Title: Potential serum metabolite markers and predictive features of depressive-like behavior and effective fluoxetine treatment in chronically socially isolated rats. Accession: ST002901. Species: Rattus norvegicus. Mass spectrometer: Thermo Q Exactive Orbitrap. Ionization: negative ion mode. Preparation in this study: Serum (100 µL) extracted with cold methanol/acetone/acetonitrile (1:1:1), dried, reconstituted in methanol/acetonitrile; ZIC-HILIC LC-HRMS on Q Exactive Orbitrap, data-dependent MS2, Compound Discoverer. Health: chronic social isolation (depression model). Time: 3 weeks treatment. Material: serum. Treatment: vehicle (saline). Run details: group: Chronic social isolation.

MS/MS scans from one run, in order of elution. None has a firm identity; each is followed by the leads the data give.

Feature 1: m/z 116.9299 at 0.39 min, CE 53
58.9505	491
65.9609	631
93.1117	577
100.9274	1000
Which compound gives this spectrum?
Reads as inorganic or metal-containing ion.

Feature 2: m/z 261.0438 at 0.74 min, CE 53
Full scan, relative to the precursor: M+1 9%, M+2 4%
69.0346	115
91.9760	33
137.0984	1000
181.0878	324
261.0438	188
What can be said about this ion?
Losses from the precursor: SO3 to 181.0878. No formula scored well. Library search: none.

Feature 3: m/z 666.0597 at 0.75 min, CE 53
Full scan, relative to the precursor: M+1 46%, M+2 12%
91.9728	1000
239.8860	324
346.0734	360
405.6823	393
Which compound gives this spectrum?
Reads as inorganic or metal-containing ion.

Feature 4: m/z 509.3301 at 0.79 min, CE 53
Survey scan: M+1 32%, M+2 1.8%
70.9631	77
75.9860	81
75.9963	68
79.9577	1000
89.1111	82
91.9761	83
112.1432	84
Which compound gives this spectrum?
C29H49O5S-; most likely C29H50O5S as [M-H]-. No structure assigned. Likely class: Prenol lipids. This scan alone may not settle the call.
Chance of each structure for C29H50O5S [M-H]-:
- 15% Cc1c(C)c2c(c(C)c1OS(=O)(=O)O)CCC(C)(CCCC(C)CCCC(C)CCCC(C)C)O2 (in silico)
- 85% not listed

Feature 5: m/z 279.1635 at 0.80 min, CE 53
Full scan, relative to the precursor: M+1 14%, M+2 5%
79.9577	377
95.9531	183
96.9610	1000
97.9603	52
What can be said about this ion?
Reads as calcium adduct ion (CaC15H27O2-).

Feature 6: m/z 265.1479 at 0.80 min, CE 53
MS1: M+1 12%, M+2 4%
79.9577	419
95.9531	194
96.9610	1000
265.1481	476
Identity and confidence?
Tentatively Dodecyl sulfate, CCCCCCCCCCCCOS(=O)(=O)O or a related isomer (C12H26O4S, [M-H]-). Likely class: Organic sulfuric acids and derivatives.
Chance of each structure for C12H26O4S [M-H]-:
- 61% Dodecyl sulfate, CCCCCCCCCCCCOS(=O)(=O)O
- 39% not listed

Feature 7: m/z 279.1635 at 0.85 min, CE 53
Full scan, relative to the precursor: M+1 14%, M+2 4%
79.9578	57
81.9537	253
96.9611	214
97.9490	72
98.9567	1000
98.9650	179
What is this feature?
Reads as inorganic or metal-containing ion.

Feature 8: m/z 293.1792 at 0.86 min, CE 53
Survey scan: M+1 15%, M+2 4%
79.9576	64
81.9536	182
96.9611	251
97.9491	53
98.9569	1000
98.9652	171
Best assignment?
Ion formula C14H29O4S-; adduct and structure open. This scan alone may not settle the call. Much of the strong signal is not assigned to this ion.
